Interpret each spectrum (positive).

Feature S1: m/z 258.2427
55.0547, int 7 [C4H7+] / 57.0703, int 3 [C4H9+] / 59.0499, int 2 [C3H7O+] / 74.9834, int 2 / 83.0495, int 7 [C5H7O+] / 101.0601, int 24 [C5H9O2+] / 158.1905, int 20 [C10H24N+] / 173.0566, int 2 / 188.1828, int 2 / 198.1352, int 6 / 219.0690, int 9 / 258.2429, int 100 [C15H32NO2+ precursor]
Call: Likely formula C15H32NO2 ([M]+, ion C15H32NO2+). Confidence 0.76. Elutes at 4.8 min.
Candidates for C15H32NO2 [M]+, with the chance of each: CCCCCCCC[N+](C)(C)CCCCC(=O)O (in silico), p=20%; other, p=80%

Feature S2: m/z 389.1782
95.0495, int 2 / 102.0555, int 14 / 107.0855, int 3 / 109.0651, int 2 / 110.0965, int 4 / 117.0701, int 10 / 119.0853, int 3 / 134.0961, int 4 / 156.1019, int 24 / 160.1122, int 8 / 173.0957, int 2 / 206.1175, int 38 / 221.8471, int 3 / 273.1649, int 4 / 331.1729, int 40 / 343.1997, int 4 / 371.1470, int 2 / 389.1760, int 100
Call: By mass alone: 160.1122 C11H14N+, 156.1019 C8H14NO2+, 119.0853 C9H11+, 117.0701 C9H9+, 110.0965 C7H12N+, 109.0651 C7H9O+, 107.0855 C8H11+, 102.0555 C4H8NO2+, 95.0495 C6H7O+. No confident formula. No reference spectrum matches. Elutes at 4.8 min.

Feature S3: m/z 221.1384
55.0549, int 24 [C4H7+] / 57.0705, int 42 [C4H9+] / 59.0498, int 43 [C3H7O+] / 73.0474, int 50 / 87.0446, int 52 [C4H7O2+] / 89.0600, int 26 [C4H9O2+] / 91.0581, int 74 / 103.0393, int 100 [C4H7O3+] / 103.0757, int 68 [C5H11O2+] / 105.0701, int 19 [C8H9+] / 119.0703, int 18 [C5H11O3+] / 119.0856, int 24 [C9H11+] / 133.1014, int 35 / 147.1168, int 21 / 161.0958, int 33 / 161.1321, int 20 / 175.0752, int 22 / 175.1115, int 34
Call: Likely formula C10H20O5 ([M+H]+, ion C10H21O5+). Confidence 0.77. Elutes at 4.8 min.

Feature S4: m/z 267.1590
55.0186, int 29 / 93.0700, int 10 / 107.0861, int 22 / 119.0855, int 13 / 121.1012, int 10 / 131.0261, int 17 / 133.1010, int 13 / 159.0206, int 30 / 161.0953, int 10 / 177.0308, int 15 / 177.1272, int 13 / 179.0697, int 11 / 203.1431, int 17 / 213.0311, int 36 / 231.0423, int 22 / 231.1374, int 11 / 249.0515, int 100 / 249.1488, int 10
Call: Ion formula C15H23O4+; adduct and structure open. Some main peaks are unassigned, so the spectrum may be mixed. Elutes at 4.8 min.

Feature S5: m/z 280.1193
153.0701, int 6 [C12H9+] / 178.0781, int 9 / 180.0807, int 35 [C13H10N+] / 190.0652, int 27 / 192.0656, int 7 / 205.0758, int 4 [C14H9N2+] / 206.0837, int 21 [C14H10N2+•] / 207.0917, int 100 [C14H11N2+] / 218.9335, int 5 / 235.0978, int 56 [C14H11N4+]
Call: Tentatively N-[[4-[2-(2H-tetrazol-5-yl)phenyl]phenyl]methyl]formamide, O=CNCc1ccc(-c2ccccc2-c2nn[nH]n2)cc1 (C15H13N5O, [M+H]+). Confidence 0.63. Elutes at 4.9 min.
Candidates for C15H13N5O [M+H]+, with the chance of each: N-[[4-[2-(2H-tetrazol-5-yl)phenyl]phenyl]methyl]formamide, O=CNCc1ccc(-c2ccccc2-c2nn[nH]n2)cc1, p=63%; other, p=37%

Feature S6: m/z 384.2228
57.0341, int 7 [C3H5O+] / 57.0706, int 6 [C4H9+] / 59.0498, int 92 [C3H7O+] / 69.0705, int 7 [C5H9+] / 73.0290, int 46 [C3H5O2+] / 74.0971, int 49 / 84.0813, int 7 / 89.0600, int 6 [C4H9O2+] / 103.0392, int 6 [C4H7O3+] / 113.0600, int 9 [C6H9O2+] / 117.0549, int 100 [C5H9O3+] / 127.0755, int 9 [C7H11O2+] / 131.0704, int 21 [C6H11O3+] / 141.0910, int 54 [C8H13O2+] / 175.0961, int 6 [C8H15O4+] / 219.9972, int 11 / 253.0803, int 7 / 349.1655, int 9
Call: Ion formula probably C16H34NO9+. Confidence 0.63. Elutes at 4.9 min.

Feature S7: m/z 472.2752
55.0185, int 7 [C3H3O+] / 59.0499, int 15 [C3H7O+] / 73.0290, int 100 [C3H5O2+] / 74.0971, int 53 / 87.0447, int 16 [C4H7O2+] / 89.0603, int 32 [C4H9O2+] / 102.9392, int 6 / 103.0394, int 11 [C4H7O3+] / 113.0600, int 15 [C6H9O2+] / 117.0548, int 17 [C5H9O3+] / 131.0703, int 58 [C6H11O3+] / 133.0858, int 7 [C6H13O3+] / 230.1225, int 6
Call: Ion formula probably C20H42NO11+. Confidence 0.70. Elutes at 4.9 min.

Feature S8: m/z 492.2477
59.0499, int 4 [C3H7O+] / 74.0970, int 14 / 89.0602, int 16 [C4H9O2+] / 123.0112, int 100 [C3H7O3S+] / 141.0212, int 9 / 167.0375, int 9 [C5H11O4S+] / 211.0632, int 5 / 255.0903, int 5 [C9H19O6S+]
Call: Ion formula probably C19H42NO11S+. Confidence 0.66. Elutes at 4.9 min.
Candidates for C19H38O11S [M+NH4]+, with the chance of each: CC(C)(C)OC(=O)COCCOCCOCCOCCOCCOCCOS(C)(=O)=O (in silico), p=20%; other, p=80%

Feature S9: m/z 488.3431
59.0498, int 10 [C3H7O+] / 74.0970, int 14 / 87.0446, int 8 [C4H7O2+] / 89.0602, int 100 [C4H9O2+] / 131.0710, int 4 [C6H11O3+] / 133.0860, int 70 [C6H13O3+] / 177.1124, int 5 [C8H17O4+] / 221.0939, int 5
Call: Likely formula C22H46O10 ([M+NH4]+, ion C22H50NO10+). Confidence 0.89. Elutes at 4.9 min.
Candidates for C22H46O10 [M+NH4]+, with the chance of each: CC(C)(C)OCCOCCOCCOCCOCCOCCOCCOCCOCCO, p=34%; CCCCOCCOCCOCCOCCOCCOCCOCCOCCOCCO, p=13%; CCC(C)OCCOCCOCCOCCOCCOCCOCCOCCOCCO, p=7%; CC(C)COCCOCCOCCOCCOCCOCCOCCOCCOCCO, p=3%; other, p=43%

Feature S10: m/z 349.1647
93.0701, int 15 [C7H9+] / 105.0702, int 16 [C8H9+] / 107.0856, int 16 [C8H11+] / 109.0649, int 15 [C7H9O+] / 119.0858, int 15 [C9H11+] / 121.0646, int 15 [C8H9O+] / 121.1012, int 15 [C9H13+] / 135.0808, int 19 [C9H11O+] / 159.0804, int 15 [C11H11O+] / 171.1164, int 16 [C13H15+] / 173.0958, int 21 [C12H13O+] / 187.1116, int 20 [C13H15O+] / 243.1373, int 22 / 264.0799, int 100 / 285.1484, int 24 [C18H21O3+] / 290.0585, int 18 / 331.1534, int 20 / 349.1642, int 28 [C19H25O6+ precursor]
Call: Likely formula C19H24O6 ([M+H]+, ion C19H25O6+). Confidence 0.92. Elutes at 4.9 min.

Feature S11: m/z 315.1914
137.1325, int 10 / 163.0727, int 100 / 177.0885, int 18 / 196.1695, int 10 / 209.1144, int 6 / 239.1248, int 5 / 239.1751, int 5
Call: Ion formula probably C15H27N2O5+. The call may need more than this one scan. Elutes at 5.0 min.

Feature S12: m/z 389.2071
56.0502, int 4 [C3H6N+] / 91.0546, int 4 [C7H7+] / 102.0554, int 30 [C4H8NO2+] / 110.0967, int 10 [C7H12N+] / 117.0702, int 19 [C9H9+] / 134.0965, int 11 [C9H12N+] / 156.1020, int 59 [C8H14NO2+] / 160.1122, int 28 [C11H14N+] / 206.1176, int 100 [C12H16NO2+] / 317.1937, int 10 / 343.2019, int 12 [C20H27N2O3+]
Call: Likely CC(NC(CCc1ccccc1)C(=O)O)C(=O)N1C(C(=O)O)CC2CCCC21 or a close isomer (C21H28N2O5, [M+H]+). Confidence 0.72. Elutes at 5.0 min.
Candidates for C21H28N2O5 [M+H]+, with the chance of each: CC(NC(CCc1ccccc1)C(=O)O)C(=O)N1C(C(=O)O)CC2CCCC21, p=72%; zabiciprilat, CC(NC(CCc1ccccc1)C(=O)O)C(=O)N1C2CCC(CC2)C1C(=O)O, p=10%; other, p=18%

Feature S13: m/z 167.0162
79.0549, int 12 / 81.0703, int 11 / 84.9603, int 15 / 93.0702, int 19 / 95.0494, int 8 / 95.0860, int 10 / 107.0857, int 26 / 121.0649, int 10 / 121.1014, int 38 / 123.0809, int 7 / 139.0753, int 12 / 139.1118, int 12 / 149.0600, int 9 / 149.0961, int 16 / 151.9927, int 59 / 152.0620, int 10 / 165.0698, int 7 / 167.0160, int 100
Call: By mass alone: 95.0494 C6H7O+. No confident formula. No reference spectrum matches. Elutes at 5.0 min.

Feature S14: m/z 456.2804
59.0497, int 9 [C3H7O+] / 74.0971, int 37 / 81.1114, int 4 / 87.0443, int 14 [C4H7O2+] / 89.0602, int 10 [C4H9O2+] / 103.0394, int 100 [C4H7O3+] / 115.0758, int 10 [C6H11O2+] / 147.0647, int 7 [C6H11O4+] / 163.0973, int 5 [C7H15O4+] / 303.3305, int 6 / 420.7083, int 5
Call: Ion formula probably C20H42NO10+. Class: Carboxylic acids and derivatives. Confidence 0.78. Elutes at 5.0 min.

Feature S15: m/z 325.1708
58.0658, int 8 [C3H8N+ dimethyliminium] / 84.0813, int 21 [C5H10N+] / 86.0970, int 100 [C5H12N+] / 91.0547, int 75 / 109.0451, int 49 [C7H6F+ fluorobenzyl] / 116.0497, int 7 [C8H6N+] / 233.1648, int 31 / 234.0715, int 8 / 262.1026, int 23 [C18H13FN+] / 325.1702, int 33 [C20H22FN2O+ precursor]
Call: [M+H]+ of C20H21FN2O, probably Citalopram, CN(C)CCCC1(c2ccc(F)cc2)OCc2cc(C#N)ccc21. Confidence 0.87. Elutes at 5.1 min.
Candidates for C20H21FN2O [M+H]+, with the chance of each: Citalopram, CN(C)CCCC1(c2ccc(F)cc2)OCc2cc(C#N)ccc21, p=87%; other, p=13%

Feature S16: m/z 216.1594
55.0185, int 34 [C3H3O+] / 55.0549, int 13 [C4H7+] / 57.0706, int 26 [C4H9+] / 69.0705, int 86 [C5H9+] / 73.0290, int 39 [C3H5O2+] / 80.0501, int 7 [C5H6N+] / 88.0397, int 7 [C3H6NO2+] / 100.0397, int 27 [C4H6NO2+] / 108.0447, int 13 [C6H6NO+] / 111.1171, int 8 [C8H15+] / 118.0500, int 6 [C4H8NO3+] / 136.0393, int 100 / 144.1382, int 38 [C8H18NO+] / 156.1020, int 10 [C8H14NO2+] / 156.1382, int 20 [C9H18NO+] / 198.1488, int 45 [C11H20NO2+] / 199.0448, int 10 / 216.1594, int 82 [C11H22NO3+ precursor]
Call: Ion formula C11H22NO3+; adduct and structure open. Confidence 0.98. Elutes at 5.1 min.

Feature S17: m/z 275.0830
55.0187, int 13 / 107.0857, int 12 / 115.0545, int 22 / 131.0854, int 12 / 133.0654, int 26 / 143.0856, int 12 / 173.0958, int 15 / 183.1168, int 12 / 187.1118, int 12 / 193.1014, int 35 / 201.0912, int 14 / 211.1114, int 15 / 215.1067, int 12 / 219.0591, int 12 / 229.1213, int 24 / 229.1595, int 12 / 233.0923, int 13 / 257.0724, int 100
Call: Probably not a sample metabolite as such: calcium adduct ion, CaC13H17NO3+. Confidence 0.59. Elutes at 5.1 min.

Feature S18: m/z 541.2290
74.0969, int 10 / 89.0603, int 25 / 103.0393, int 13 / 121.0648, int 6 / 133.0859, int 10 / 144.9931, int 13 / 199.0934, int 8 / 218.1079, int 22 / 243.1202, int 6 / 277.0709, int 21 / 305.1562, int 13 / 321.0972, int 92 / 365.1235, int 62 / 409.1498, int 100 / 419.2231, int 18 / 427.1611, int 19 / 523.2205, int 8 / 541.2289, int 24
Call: By mass alone: 133.0859 C6H13O3+, 121.0648 C8H9O+, 103.0393 C4H7O3+, 89.0603 C4H9O2+, 74.0969 C4H12N+. Possible markers: 89.0603 (polyethylene glycol unit). No confident formula. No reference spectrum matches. Elutes at 5.1 min.

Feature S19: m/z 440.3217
57.0706, int 9 [C4H9+] / 59.0497, int 12 [C3H7O+] / 74.0970, int 100 [C4H12N+] / 117.0549, int 13 [C5H9O3+]
Call: Ion formula probably C21H46NO8+. This ion alone may not settle the call. Confidence 0.65. Elutes at 5.1 min.

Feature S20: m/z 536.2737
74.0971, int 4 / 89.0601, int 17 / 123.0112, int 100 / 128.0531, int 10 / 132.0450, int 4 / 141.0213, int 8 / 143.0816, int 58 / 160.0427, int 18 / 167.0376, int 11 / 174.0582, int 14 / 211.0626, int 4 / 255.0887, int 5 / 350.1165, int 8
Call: By mass alone: 143.0816 C6H11N2O2+, 89.0601 C4H9O2+. Possible markers: 89.0601 (polyethylene glycol unit). No confident formula. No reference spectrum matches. Elutes at 5.1 min.

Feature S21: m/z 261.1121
55.0548, int 14 [C4H7+] / 69.0340, int 18 [C4H5O+] / 89.0599, int 12 / 113.0599, int 92 [C6H9O2+] / 131.0492, int 16 [C9H7O+] / 145.1011, int 15 [C11H13+] / 155.1065, int 100 / 159.1166, int 13 [C12H15+] / 173.0961, int 13 [C12H13O+] / 187.1114, int 15 [C13H15O+] / 189.0544, int 90 [C11H9O3+] / 201.1267, int 13 / 215.1068, int 19 [C14H15O2+] / 215.1426, int 13 / 219.1337, int 19 / 243.1010, int 19 [C15H15O3+] / 243.1382, int 13 / 261.1112, int 19 [C15H17O4+ precursor]
Call: Ion formula C15H17O4+; adduct and structure open. Confidence 1.00. Elutes at 5.1 min.

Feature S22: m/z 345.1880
105.0705, int 4 [C8H9+] / 131.0856, int 4 [C10H11+] / 163.0728, int 52 / 171.1171, int 6 [C13H15+] / 177.0884, int 100 / 199.1112, int 4 / 207.0990, int 29 / 211.1120, int 5 / 239.1441, int 5 / 267.1377, int 4 / 273.1672, int 18 [C12H26NaO5+] / 281.1541, int 9 / 285.1488, int 5 / 299.1646, int 7 / 309.0396, int 7 / 309.1485, int 6 / 317.0775, int 4 / 327.1249, int 4
Call: Ion formula probably C15H30NaO7+. This ion alone may not settle the call. Confidence 0.71. Elutes at 5.1 min.

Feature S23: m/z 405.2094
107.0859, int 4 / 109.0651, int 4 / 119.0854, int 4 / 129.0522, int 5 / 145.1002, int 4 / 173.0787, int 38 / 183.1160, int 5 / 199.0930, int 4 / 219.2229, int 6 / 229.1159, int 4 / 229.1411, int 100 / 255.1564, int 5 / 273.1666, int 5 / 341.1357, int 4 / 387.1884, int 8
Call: Tentative formulas, best first: C17H34NaO9+ (60% of fragment height). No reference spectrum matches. Elutes at 5.1 min.

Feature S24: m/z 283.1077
95.0860, int 5 / 159.0809, int 4 [C11H11O+] / 177.0885, int 21 / 180.0804, int 12 [C13H10N+] / 197.0836, int 10 / 205.1230, int 5 / 208.0750, int 16 / 225.0781, int 36 [C14H11NO2+•] / 238.0862, int 54 [C15H12NO2+] / 239.0942, int 8 / 240.1015, int 100 [C15H14NO2+] / 255.1726, int 4 / 268.9773, int 26 / 283.1049, int 35 [C16H15N2O3+ precursor]
Call: Likely formula C16H14N2O3 ([M+H]+, ion C16H15N2O3+). Confidence 0.88. Elutes at 5.1 min.
Candidates for C16H14N2O3 [M+H]+, with the chance of each: 3-hydroxy-2-methoxybenzo[b][1]benzazepine-11-carboxamide, COc1cc2c(cc1O)C=Cc1ccccc1N2C(N)=O, p=27%; 3-hydroxy-4-methoxybenzo[b][1]benzazepine-11-carboxamide, COc1c(O)ccc2c1C=Cc1ccccc1N2C(N)=O, p=3%; other, p=70%

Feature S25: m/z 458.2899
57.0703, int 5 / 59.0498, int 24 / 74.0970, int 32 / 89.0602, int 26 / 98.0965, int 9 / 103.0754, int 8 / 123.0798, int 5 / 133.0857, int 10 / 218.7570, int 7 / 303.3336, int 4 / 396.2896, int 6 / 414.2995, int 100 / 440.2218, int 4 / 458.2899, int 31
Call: By mass alone: 133.0857 C6H13O3+, 103.0754 C5H11O2+, 98.0965 C6H12N+, 89.0602 C4H9O2+, 74.0970 C4H12N+, 57.0703 C4H9+. Possible markers: 89.0602 (polyethylene glycol unit). No confident formula. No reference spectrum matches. Elutes at 5.2 min.

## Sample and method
Source given for the study: environmental samples
Instrument: Q Exactive HF
Preparation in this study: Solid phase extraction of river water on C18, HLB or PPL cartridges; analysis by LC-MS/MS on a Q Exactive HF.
Material: river water dissolved organic matter
Extract: HLB solid phase extraction
Dataset: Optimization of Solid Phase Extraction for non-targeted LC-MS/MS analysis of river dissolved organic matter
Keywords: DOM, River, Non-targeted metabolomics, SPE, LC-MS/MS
